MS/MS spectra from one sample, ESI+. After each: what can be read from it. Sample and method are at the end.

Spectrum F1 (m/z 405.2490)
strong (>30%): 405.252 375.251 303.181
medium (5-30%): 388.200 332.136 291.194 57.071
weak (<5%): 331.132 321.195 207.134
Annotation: Ion formula probably C21H33N4O4+. A better scan would help confirm this. Retention time: 1.4 min.

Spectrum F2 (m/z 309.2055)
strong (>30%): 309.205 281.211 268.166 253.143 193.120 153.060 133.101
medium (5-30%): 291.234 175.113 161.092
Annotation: Ion formula probably C18H29O4+. Retention time: 1.4 min.
Chance of each structure for C18H28O4 [M+H]+: CCC(C)(C)C(=O)OC12CC3CC(C)(CC(C)(C1)OC3=O)C2 0.16 | CCC(C)(C)C(=O)OC12CC3(C)CC(CC(C)(C3)C1)OC2=O 0.07 | (3-acetyloxy-1-adamantyl) 2,2-dimethylbutanoate, CCC(C)(C)C(=O)OC12CC3CC(CC(OC(C)=O)(C3)C1)C2 0.04 | methyl 3-(2,2-dimethylbutanoyloxy)adamantane-1-carboxylate, CCC(C)(C)C(=O)OC12CC3CC(C1)CC(C(=O)OC)(C3)C2 0.04 | other 0.69
Annotated peaks: 133.101 = C10H13+ (C8H16O4 lost) | 175.113 = C12H15O+ (C6H14O3 lost) | 253.143 = C14H21O4+ (C4H8 lost) | 281.211 = C17H29O3+ (CO lost) | 309.205 = precursor

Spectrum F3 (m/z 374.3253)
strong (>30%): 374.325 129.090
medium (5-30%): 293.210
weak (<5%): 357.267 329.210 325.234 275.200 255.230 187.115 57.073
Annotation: Ion formula probably C21H44NO4+. This spectrum alone may not be enough to confirm it. Retention time: 1.4 min.
Annotated peaks: 129.090 = C7H13O2+ | 255.230 = C16H31O2+ (C5H13NO2 lost) | 374.325 = precursor

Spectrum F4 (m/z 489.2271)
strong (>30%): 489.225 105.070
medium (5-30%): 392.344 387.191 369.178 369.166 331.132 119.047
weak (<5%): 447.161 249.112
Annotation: Small ions: 105.070 C8H9+. No confident formula. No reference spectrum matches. Retention time: 1.5 min.

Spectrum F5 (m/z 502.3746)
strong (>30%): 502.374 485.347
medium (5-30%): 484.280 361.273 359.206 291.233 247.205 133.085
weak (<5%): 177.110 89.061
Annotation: C27H52NO7+; most likely C27H48O7 as [M+NH4]+. No structure assigned. Retention time: 1.5 min.
Chance of each structure for C27H48O7 [M+NH4]+: CCCCCCC(C)(C)c1ccc(OCCOCCOCCOCCOCCOCCO)cc1 0.13 | CCCCCCCCCc1ccc(OCCOCCOCCOCCOCCOCCO)cc1 0.12 | other 0.75
Annotated peaks: 247.205 = C17H27O+ | 359.206 = C18H31O7+ (C9H21N lost) | 485.347 = C27H49O7+ (NH3 lost) | 502.374 = precursor

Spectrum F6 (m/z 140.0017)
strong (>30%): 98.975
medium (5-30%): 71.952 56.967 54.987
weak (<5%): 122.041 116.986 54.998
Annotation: Likely inorganic or metal-containing ion. Retention time: 1.5 min.

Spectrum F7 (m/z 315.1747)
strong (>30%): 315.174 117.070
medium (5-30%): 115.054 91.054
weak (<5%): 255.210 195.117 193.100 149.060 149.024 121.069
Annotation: Ion formula probably C23H23O+. Retention time: 1.5 min.
Annotated peaks: 91.054 = C7H7+ | 115.054 = C9H7+ | 117.070 = C9H9+ (C14H14O lost) | 195.117 = C15H15+ (C8H8O lost) | 315.174 = precursor

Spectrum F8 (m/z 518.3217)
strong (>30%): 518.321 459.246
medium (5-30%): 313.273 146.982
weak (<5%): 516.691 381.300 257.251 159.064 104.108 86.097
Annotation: Tentatively the lipid LPC 16:0 (C24H50NO7P, [M+Na]+). Retention time: 1.5 min.
Annotated peaks: 104.108 = C5H14NO+ | 146.982 = C2H5NaO4P+ | 313.273 = C19H37O3+ | 459.246 = C21H41NaO7P+ (C3H9N lost) | 518.321 = precursor

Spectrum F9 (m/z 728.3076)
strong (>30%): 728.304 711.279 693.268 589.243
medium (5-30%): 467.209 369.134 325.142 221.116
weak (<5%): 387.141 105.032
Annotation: Precursor loses NH3 to 711.279, H2O + NH3 to 693.268. Formula candidates: C41H46NO11+, score 0.28. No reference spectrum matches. Retention time: 1.5 min.

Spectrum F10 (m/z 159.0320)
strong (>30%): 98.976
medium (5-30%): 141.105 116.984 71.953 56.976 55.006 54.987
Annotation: Likely inorganic or metal-containing ion. Retention time: 1.5 min.

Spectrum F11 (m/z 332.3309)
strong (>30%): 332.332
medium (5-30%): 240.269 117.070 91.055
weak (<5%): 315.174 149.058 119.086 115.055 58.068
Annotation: Likely Benzyl-dimethyl-tetradecylammonium, CCCCCCCCCCCCCC[N+](C)(C)Cc1ccccc1 or a close isomer (C23H42N, [M]+). Likely class: Benzene and substituted derivatives. Retention time: 1.5 min.
Chance of each structure for C23H42N [M]+: Benzyl-dimethyl-tetradecylammonium, CCCCCCCCCCCCCC[N+](C)(C)Cc1ccccc1 0.90 | other 0.10
Annotated peaks: 91.055 = C7H7+ | 117.070 = C9H9+ | 119.086 = C9H11+ | 240.269 = C16H34N+ (C7H8 lost) | 332.332 = precursor

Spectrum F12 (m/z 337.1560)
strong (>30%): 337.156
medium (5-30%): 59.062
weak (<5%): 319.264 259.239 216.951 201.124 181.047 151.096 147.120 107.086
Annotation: Ion formula probably C23H22NaO+. This ion alone may not settle the call. Retention time: 1.5 min.

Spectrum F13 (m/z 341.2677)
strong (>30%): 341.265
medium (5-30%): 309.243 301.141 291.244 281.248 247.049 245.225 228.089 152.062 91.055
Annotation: Precursor loses CH4O to 309.243, C2H4O2 to 281.248. Small ions: 91.055 C7H7+. Commonly read as 91.055 (benzyl or tropylium), though other structures fit. No confident formula. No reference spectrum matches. Retention time: 1.5 min.

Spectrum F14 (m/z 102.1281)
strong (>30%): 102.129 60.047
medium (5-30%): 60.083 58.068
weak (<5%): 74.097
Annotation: Ion formula probably C6H16N+. Possibly formed in the source. Much of the strong signal is not assigned to this ion. Retention time: 1.6 min.

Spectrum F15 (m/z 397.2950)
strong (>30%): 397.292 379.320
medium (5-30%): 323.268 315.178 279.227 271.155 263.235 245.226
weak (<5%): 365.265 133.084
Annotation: Ion formula C23H41O5+; adduct and structure open. This ion alone may not settle the call. Retention time: 1.6 min.

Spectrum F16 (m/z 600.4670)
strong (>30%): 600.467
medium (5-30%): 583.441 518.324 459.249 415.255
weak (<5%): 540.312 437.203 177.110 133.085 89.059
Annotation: [M+NH4]+ of C30H62O10; a weak lead is Polidocanol, CCCCCCCCCCCCOCCOCCOCCOCCOCCOCCOCCOCCOCCO or something close to it. Likely class: Organooxygen compounds. Retention time: 1.6 min.
Chance of each structure for C30H62O10 [M+NH4]+: Polidocanol, CCCCCCCCCCCCOCCOCCOCCOCCOCCOCCOCCOCCOCCO 0.64 | CCCCCCCCCCC(C)OCCOCCOCCOCCOCCOCCOCCOCCOCCO (in silico) 0.03 | other 0.33
Annotated peaks: 89.059 = C4H9O2+ | 133.085 = C6H13O3+ | 415.255 = C18H39O10+ (C12H27N lost) | 583.441 = C30H63O10+ (NH3 lost) | 600.467 = precursor

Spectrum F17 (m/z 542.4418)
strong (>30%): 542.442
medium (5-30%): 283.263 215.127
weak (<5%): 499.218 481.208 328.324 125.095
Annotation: Formula candidates: C31H60NO6+, score 0.60. Under C31H60NO6+: main product ions: 283.263 C18H35O2+, 215.127 C11H19O4+. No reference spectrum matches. Retention time: 1.6 min.

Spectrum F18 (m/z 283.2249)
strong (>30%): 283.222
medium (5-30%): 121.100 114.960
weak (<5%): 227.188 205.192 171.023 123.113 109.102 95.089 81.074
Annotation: No confident formula. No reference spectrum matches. Retention time: 1.7 min.

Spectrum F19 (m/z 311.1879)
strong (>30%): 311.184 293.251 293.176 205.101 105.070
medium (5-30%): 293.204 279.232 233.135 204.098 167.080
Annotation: Ion formula probably C17H27O5+. This spectrum alone may not be enough to confirm it. Retention time: 1.7 min.

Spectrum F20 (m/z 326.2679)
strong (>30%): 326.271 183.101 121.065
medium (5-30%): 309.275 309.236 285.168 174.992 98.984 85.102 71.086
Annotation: Ion formula probably C19H36NO3+. Retention time: 1.7 min.
Chance of each structure for C19H32O3 [M+NH4]+: 2-[2-[4-(2-methyloctan-2-yl)phenoxy]ethoxy]ethanol, CCCCCCC(C)(C)c1ccc(OCCOCCO)cc1 0.27 | other 0.73
Annotated peaks: 71.086 = C5H11+ | 85.102 = C6H13+ | 121.065 = C8H9O+ | 183.101 = C10H15O3+ (C9H21N lost) | 326.271 = precursor

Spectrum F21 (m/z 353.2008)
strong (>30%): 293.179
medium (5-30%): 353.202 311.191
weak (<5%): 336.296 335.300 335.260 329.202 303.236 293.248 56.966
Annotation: Precursor loses C2H2O to 311.191, C2H4O2 to 293.179. Formula candidates: C17H29N4O2S+, score 0.10. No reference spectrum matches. Retention time: 1.7 min.

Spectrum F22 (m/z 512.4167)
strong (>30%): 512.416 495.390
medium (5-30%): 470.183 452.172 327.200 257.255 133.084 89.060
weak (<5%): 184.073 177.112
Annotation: [M+NH4]+ of C26H54O8; a weak lead is Dodecylheptaglycol, CCCCCCCCCCCCOCCOCCOCCOCCOCCOCCOCCO or something close to it. Likely class: Organooxygen compounds. A better scan would help confirm this. Retention time: 1.7 min.
Chance of each structure for C26H54O8 [M+NH4]+: Dodecylheptaglycol, CCCCCCCCCCCCOCCOCCOCCOCCOCCOCCOCCO 0.60 | other 0.40
Annotated peaks: 89.060 = C4H9O2+ | 177.112 = C8H17O4+ | 327.200 = C14H31O8+ (C12H27N lost) | 495.390 = C26H55O8+ (NH3 lost) | 512.416 = precursor

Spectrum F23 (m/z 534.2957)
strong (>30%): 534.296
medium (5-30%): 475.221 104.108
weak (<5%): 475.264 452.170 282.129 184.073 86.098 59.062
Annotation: C24H50KNO7P+; most likely C24H50NO7P as [M+K]+. No structure assigned. Retention time: 1.7 min.
Annotated peaks: 86.098 = C5H12N+ | 104.108 = C5H14NO+ | 475.221 = C21H41KO7P+ (C3H9N lost) | 534.296 = precursor

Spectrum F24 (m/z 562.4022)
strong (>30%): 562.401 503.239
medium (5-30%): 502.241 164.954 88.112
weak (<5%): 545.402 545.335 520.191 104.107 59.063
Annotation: Small ions: 104.107 C5H14NO+, 88.112 C5H14N+. No confident formula. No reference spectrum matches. Retention time: 1.7 min.

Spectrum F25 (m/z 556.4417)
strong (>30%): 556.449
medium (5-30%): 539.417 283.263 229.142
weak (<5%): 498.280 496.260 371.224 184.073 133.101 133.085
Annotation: Precursor loses NH3 to 539.417. Small ions: 133.101 C10H13+. Formula candidates: C32H62NO4S+, score 0.20. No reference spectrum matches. Retention time: 1.8 min.

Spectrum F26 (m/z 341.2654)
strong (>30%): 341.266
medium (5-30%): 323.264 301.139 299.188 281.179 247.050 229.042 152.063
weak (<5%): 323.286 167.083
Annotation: No confident formula. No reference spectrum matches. Retention time: 1.9 min.

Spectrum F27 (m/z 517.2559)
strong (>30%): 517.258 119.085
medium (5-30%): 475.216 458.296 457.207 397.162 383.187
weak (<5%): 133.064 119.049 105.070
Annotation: Small ions: 119.085 C9H11+, 105.070 C8H9+. No confident formula. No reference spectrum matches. Retention time: 1.9 min.

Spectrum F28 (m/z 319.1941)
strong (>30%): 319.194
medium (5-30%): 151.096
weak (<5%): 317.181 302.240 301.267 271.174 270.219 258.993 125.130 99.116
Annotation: Small ions: 99.116 C7H15+. No confident formula. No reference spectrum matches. Retention time: 1.9 min.

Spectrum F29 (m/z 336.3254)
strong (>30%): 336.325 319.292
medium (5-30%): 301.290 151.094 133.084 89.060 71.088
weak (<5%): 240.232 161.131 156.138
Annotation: Ion formula probably C22H42NO+. Retention time: 1.9 min.

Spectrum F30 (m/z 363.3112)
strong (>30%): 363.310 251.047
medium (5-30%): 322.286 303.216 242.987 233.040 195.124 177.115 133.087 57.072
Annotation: Ion formula C20H43O5+; adduct and structure open. This ion alone may not settle the call. Retention time: 1.9 min.

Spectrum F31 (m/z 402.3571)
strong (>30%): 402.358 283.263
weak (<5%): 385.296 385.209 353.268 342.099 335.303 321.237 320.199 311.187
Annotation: Formula candidates: C23H48NO4+, score 0.11. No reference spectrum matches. Retention time: 1.9 min.

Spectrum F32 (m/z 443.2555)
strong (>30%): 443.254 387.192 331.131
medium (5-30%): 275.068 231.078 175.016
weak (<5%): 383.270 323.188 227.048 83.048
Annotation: Precursor loses C4H8 to 387.192. Formula candidates: C23H40O6P+, score 0.62. The first would be C23H39O6P as [M+H]+. Under C23H40O6P+: peaks explained: 387.192 C19H32O6P+, 331.131 C15H24O6P+, 275.068 C11H16O6P+, 231.078 C10H16O4P+, 175.016 C6H8O4P+. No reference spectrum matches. Retention time: 1.9 min.

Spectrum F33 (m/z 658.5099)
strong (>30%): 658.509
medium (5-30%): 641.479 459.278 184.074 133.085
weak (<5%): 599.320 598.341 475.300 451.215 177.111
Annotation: Precursor loses NH3 to 641.479. No confident formula. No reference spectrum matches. Retention time: 1.9 min.

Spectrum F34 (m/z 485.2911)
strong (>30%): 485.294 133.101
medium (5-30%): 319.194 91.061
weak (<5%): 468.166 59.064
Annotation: [M+H]+ of C29H40O6, probably CCCc1ccc(C2OC(C(O)CO)C3OC(c4ccc(CCC)cc4)OC(CCC)C3O2)cc1. A better scan would help confirm this. Retention time: 2.0 min.
Chance of each structure for C29H40O6 [M+H]+: CCCc1ccc(C2OC(C(O)CO)C3OC(c4ccc(CCC)cc4)OC(CCC)C3O2)cc1 0.76 | other 0.24
Annotated peaks: 133.101 = C10H13+ | 485.294 = precursor

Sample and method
Sample: run type: pooled QC; method: QTOF positive mode
Title: Metabolomics Workbench ST000685 - GNPS - Lipidomics analysis for human liver cell lines
Keywords: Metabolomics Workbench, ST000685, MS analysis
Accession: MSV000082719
